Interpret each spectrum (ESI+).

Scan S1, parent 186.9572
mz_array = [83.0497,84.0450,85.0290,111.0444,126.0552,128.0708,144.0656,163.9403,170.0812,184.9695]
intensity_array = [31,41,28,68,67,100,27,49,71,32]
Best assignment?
Reads as inorganic or metal-containing ion. A better scan would help confirm this. Estimated probability 0.78. It comes off at 75 s.

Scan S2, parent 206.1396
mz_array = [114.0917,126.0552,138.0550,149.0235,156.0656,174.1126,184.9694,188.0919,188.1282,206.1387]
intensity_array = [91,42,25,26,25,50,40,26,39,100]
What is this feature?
Precursor loses H2O to 188.1282, CH4O to 174.1126. Likely formula C9H19NO4 ([M+H]+, ion C9H20NO4+). Estimated probability 0.86. It comes off at 79 s.

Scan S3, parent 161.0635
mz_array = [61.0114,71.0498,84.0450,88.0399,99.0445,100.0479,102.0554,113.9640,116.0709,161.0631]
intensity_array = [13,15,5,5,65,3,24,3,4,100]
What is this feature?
Ion formula probably C7H13O2S+. Estimated probability 0.75. It comes off at 77 s.

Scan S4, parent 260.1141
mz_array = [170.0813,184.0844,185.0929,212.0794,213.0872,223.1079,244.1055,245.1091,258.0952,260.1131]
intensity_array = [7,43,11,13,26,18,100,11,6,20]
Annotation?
Composition C11H18NO6+; not identified further. A better scan would help confirm this. It comes off at 75 s.

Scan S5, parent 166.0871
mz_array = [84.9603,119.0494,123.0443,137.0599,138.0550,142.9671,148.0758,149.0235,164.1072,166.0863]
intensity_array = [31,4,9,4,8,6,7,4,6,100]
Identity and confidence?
Precursor loses H2O to 148.0758, C2H4 to 138.0550. Composition C9H12NO2+; not identified further. It comes off at 80 s.

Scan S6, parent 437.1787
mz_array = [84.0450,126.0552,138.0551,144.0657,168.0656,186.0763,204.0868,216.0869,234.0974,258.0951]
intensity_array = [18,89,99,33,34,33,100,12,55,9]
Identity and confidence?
Precursor loses C8H13NO5 to 234.0974. [M+H]+ of C17H28N2O11; a weak lead is (NAG)(anMUR)-None, CC(=O)NC1C(OC2C3COC(O3)C(N)C2OC(C)C(=O)O)OC(CO)C(O)C1O or something close to it. Class: Organooxygen compounds. Estimated probability 0.60. It comes off at 83 s.
Ranked candidates for C17H28N2O11 [M+H]+: (NAG)(anMUR)-None, CC(=O)NC1C(OC2C3COC(O3)C(N)C2OC(C)C(=O)O)OC(CO)C(O)C1O: 0.20 | something else: 0.80

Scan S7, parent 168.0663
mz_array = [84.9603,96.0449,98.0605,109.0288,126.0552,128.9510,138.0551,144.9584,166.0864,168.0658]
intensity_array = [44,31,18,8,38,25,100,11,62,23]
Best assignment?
Precursor loses CH2O to 138.0551, C2H2O to 126.0552. Ion formula probably C8H10NO3+. May be an in-source fragment. Estimated probability 0.84. It comes off at 82 s.

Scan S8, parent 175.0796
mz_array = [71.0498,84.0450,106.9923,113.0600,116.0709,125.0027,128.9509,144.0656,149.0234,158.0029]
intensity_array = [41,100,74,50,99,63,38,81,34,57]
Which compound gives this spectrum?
Fragments with one fitting formula: 71.0498 C4H7O+. It comes off at 92 s.

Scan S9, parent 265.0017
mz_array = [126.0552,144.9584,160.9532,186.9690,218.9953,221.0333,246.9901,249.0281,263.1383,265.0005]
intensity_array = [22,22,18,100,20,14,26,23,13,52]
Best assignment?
Precursor loses H2O to 246.9901, CH2O2 to 218.9953. It comes off at 82 s.

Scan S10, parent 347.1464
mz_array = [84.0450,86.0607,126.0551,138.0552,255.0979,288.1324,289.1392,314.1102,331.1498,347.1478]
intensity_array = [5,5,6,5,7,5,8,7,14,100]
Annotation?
Likely formula C14H22N2O8 ([M+H]+, ion C14H23N2O8+). Estimated probability 0.84. It comes off at 83 s.

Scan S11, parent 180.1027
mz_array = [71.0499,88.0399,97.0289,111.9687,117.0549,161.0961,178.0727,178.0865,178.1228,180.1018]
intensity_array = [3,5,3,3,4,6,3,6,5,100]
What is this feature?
Fragments: 97.0289 C5H5O2+, 88.0399 C3H6NO2+. Likely formula C10H13NO2 ([M+H]+, ion C10H14NO2+). It comes off at 92 s.

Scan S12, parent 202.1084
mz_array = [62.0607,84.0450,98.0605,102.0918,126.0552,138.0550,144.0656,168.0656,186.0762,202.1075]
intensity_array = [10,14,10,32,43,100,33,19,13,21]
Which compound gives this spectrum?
Ion formula probably C9H16NO4+. Estimated probability 0.82. It comes off at 80 s.

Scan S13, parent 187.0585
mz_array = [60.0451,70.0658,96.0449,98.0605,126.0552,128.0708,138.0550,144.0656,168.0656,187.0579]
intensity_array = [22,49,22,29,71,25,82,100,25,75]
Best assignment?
Fragments with one fitting formula: 96.0449 C5H6NO+. It comes off at 78 s.

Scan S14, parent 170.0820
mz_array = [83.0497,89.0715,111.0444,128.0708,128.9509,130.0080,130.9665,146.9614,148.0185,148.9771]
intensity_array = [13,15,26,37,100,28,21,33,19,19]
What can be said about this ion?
Precursor loses C2H2O to 128.0708. Main product ions: 128.0708 C6H10NO2+, 111.0444 C6H7O2+, 83.0497 C5H7O+. Composition C8H12NO3+; not identified further. Much of the strong signal is not assigned to this ion. It comes off at 73 s.

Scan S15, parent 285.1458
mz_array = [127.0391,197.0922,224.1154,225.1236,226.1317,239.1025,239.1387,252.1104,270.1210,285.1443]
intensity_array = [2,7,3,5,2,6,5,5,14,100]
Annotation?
Precursor loses CH2O2 to 239.1387, C2H6O to 239.1025, C2H4O2 to 225.1236. Likely Palythene, CC=CNC1=C(OC)C(=NCC(=O)O)CC(O)(CO)C1 (C13H20N2O5, [M+H]+). Class: Carboxylic acids and derivatives. Estimated probability 0.73. It comes off at 86 s.
Ranked candidates for C13H20N2O5 [M+H]+: Palythene, CC=CNC1=C(OC)C(=NCC(=O)O)CC(O)(CO)C1: 0.73 | something else: 0.27

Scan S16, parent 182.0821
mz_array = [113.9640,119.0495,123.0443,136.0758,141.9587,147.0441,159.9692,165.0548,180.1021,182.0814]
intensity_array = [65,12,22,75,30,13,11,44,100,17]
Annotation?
Precursor loses NH3 to 165.0548, H2O + NH3 to 147.0441, CH2O2 to 136.0758. Composition C9H12NO3+; not identified further. It comes off at 78 s.

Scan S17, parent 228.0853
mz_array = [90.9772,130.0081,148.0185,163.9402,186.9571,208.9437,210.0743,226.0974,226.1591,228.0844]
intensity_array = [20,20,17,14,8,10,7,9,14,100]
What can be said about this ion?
Precursor loses H2O to 210.0743. Composition C8H15NNaO5+; not identified further. This ion alone may not settle the call. It comes off at 74 s.

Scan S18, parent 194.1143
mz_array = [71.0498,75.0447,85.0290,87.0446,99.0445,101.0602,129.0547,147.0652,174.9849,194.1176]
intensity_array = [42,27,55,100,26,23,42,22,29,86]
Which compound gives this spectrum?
Fragments with one fitting formula: 99.0445 C5H7O2+, 87.0446 C4H7O2+, 85.0290 C4H5O2+, 75.0447 C3H7O2+, 71.0498 C4H7O+. Candidate ion formulas, none certain: C6H16N3O4+ (65% of fragment height). The first would be C6H15N3O4 as [M+H]+. It comes off at 87 s.

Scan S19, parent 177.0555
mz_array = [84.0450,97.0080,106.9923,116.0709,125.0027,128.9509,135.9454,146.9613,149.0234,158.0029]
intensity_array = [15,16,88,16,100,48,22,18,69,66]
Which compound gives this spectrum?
Precursor loses C2H4 to 149.0234. Ion formula probably C10H9O3+. May be an in-source fragment. Much of the strong signal is not assigned to this ion. It comes off at 74 s.

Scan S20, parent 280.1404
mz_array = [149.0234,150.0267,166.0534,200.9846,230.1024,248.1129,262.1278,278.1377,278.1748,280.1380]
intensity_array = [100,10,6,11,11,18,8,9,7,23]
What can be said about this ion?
Precursor loses CH4O to 248.1129. Ion formula probably C11H22NO7+. A better scan would help confirm this. Estimated probability 0.60. It comes off at 86 s.

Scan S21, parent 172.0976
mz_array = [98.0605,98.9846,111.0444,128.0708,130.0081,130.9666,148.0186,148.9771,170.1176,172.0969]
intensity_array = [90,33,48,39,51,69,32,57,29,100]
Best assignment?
Peaks explained: 128.0708 C6H10NO2+, 111.0444 C6H7O2+, 98.0605 C5H8NO+. Likely formula C8H13NO3 ([M+H]+, ion C8H14NO3+). Estimated probability 0.79. It comes off at 79 s.

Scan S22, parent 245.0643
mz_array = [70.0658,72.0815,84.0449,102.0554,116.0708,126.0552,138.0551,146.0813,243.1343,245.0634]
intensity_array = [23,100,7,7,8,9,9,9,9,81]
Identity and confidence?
Fragments with one fitting formula: 102.0554 C4H8NO2+, 84.0449 C4H6NO+, 70.0658 C4H8N+. Possible markers: 70.0658 (proline immonium). It comes off at 90 s.

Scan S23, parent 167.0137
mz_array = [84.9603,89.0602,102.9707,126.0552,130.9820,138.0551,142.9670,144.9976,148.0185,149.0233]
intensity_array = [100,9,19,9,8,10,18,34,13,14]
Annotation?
Reads as inorganic or metal-containing ion. A better scan would help confirm this. Estimated probability 0.78. It comes off at 73 s.

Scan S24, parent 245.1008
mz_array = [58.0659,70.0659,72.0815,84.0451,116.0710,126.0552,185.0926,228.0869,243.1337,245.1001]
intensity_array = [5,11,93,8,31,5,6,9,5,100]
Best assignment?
Fragments with one fitting formula: 116.0710 C5H10NO2+, 84.0451 C4H6NO+, 72.0815 C4H10N+, 70.0659 C4H8N+, 58.0659 C3H8N+. It comes off at 83 s.

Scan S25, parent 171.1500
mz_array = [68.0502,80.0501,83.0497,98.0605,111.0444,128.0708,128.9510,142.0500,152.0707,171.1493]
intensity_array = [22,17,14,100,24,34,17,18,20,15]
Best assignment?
Fragments: 98.0605 C5H8NO+, 83.0497 C5H7O+, 80.0501 C5H6N+, 68.0502 C4H6N+. Likely formula C9H18N2O ([M+H]+, ion C9H19N2O+). Estimated probability 0.81. It comes off at 76 s.

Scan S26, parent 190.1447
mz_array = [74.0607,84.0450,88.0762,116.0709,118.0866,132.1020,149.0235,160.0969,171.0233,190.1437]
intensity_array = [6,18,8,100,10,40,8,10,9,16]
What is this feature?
Likely formula C9H19NO3 ([M+H]+, ion C9H20NO3+). Estimated probability 0.85. It comes off at 86 s.

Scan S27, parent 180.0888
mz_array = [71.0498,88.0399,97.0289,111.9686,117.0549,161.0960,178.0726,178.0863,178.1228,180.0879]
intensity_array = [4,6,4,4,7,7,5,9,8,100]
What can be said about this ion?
Ion formula probably C7H10N5O+. This spectrum alone may not be enough to confirm it. It comes off at 92 s.

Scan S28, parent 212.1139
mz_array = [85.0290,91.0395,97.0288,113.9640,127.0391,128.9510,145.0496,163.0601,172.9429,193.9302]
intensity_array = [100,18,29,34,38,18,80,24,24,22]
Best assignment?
[M+NH4]+ of C7H14O6; a weak lead is Methyl beta-galactoside, COC1OC(CO)C(O)C(O)C1O or something close to it. Class: Organooxygen compounds. Estimated probability 0.63. It comes off at 75 s.
Ranked candidates for C7H14O6 [M+NH4]+: Methyl beta-galactoside, COC1OC(CO)C(O)C(O)C1O: 0.11 | something else: 0.89

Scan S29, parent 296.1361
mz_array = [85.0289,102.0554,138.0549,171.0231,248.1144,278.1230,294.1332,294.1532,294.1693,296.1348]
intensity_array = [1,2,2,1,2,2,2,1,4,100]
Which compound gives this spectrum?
Fragments with one fitting formula: 102.0554 C4H8NO2+, 85.0289 C4H5O2+. It comes off at 87 s.

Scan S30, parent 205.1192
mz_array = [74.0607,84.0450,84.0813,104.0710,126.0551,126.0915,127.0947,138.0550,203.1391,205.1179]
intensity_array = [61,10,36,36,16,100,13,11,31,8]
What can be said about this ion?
Fragments: 126.0915 C7H12NO+, 74.0607 C3H8NO+. Likely formula C8H16N2O4 ([M+H]+, ion C8H17N2O4+). Class: Carboxylic acids and derivatives. Estimated probability 0.86. It comes off at 90 s.

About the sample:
Listed for the study as a whole: Synechococcus, environmental samples
MS platform: Q Exactive HF-X
Study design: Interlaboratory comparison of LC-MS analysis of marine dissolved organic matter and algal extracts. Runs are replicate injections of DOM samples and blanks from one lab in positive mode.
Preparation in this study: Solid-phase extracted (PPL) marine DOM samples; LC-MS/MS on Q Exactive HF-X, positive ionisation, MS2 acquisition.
Method: positive mode, MS2, Q Exactive HF-X
Study: DOM Interlab-LCMS 2021 - lab 18
Repository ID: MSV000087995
